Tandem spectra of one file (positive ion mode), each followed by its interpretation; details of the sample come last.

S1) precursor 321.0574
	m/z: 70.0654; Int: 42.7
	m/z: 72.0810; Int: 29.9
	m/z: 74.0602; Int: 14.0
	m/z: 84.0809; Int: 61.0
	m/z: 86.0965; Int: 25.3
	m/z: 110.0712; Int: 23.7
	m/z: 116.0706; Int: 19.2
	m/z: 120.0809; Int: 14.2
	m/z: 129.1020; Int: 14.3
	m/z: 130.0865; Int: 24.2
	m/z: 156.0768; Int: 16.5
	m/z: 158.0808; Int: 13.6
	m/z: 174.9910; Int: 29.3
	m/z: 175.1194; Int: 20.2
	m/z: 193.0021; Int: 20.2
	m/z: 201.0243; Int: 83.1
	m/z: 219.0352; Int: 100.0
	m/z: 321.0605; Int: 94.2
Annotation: Small ions: 129.1020 C6H13N2O+, 120.0809 C8H10N+, 116.0706 C5H10NO2+, 110.0712 C5H8N3+, 86.0965 C5H12N+, 84.0809 C5H10N+, 72.0810 C4H10N+, 70.0654 C4H8N+. Possible markers: 110.0712 (histidine immonium), 86.0965 (leucine or isoleucine immonium), 84.0809 (lysine or pipecolate immonium). It comes off at 0.3 min.

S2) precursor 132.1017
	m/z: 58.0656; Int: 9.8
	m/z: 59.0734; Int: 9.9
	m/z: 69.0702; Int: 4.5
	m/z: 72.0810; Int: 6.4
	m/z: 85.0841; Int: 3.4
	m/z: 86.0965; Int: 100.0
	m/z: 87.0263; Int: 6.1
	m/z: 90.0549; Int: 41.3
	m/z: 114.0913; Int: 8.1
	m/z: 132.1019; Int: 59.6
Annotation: Neutral losses: C3H6 to 90.0549, CH2O2 to 86.0965. Peaks explained: 90.0549 C3H8NO2+, 86.0965 C5H12N+, 58.0656 C3H8N+. Tentatively Leucine, CC(C)CC(N)C(=O)O or a related isomer (C6H13NO2, [M+H]+). Likely class: Carboxylic acids and derivatives. It comes off at 0.3 min.
Ranked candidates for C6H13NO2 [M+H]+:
Leucine, CC(C)CC(N)C(=O)O (54%)
Isoleucine, CCC(C)C(N)C(=O)O (6%)
something else (40%)

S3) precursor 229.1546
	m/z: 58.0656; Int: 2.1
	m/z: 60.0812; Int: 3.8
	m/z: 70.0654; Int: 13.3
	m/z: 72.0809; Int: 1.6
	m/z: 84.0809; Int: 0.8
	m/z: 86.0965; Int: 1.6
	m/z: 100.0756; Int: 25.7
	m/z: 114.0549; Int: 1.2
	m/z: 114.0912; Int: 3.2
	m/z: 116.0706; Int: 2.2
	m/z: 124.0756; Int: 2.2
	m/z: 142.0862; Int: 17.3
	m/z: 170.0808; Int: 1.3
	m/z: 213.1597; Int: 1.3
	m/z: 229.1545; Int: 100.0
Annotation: Assigned ions: 142.0862 C7H12NO2+, 100.0756 C5H10NO+. Tentatively Tmap, CC(C(=O)N1CCCC1C(=O)[O-])[N+](C)(C)C (C11H21N2O3, [M]+). Likely class: Carboxylic acids and derivatives. It comes off at 0.3 min.
Ranked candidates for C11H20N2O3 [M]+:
Tmap, CC(C(=O)N1CCCC1C(=O)[O-])[N+](C)(C)C (67%)
something else (33%)

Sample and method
Species: Homo sapiens
MS platform: Q Exactive
Preparation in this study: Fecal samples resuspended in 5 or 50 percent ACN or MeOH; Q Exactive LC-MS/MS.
Sample: material: feces; extract: 50% acetonitrile
Project: Fecal characterization test dataset
Keywords: feces
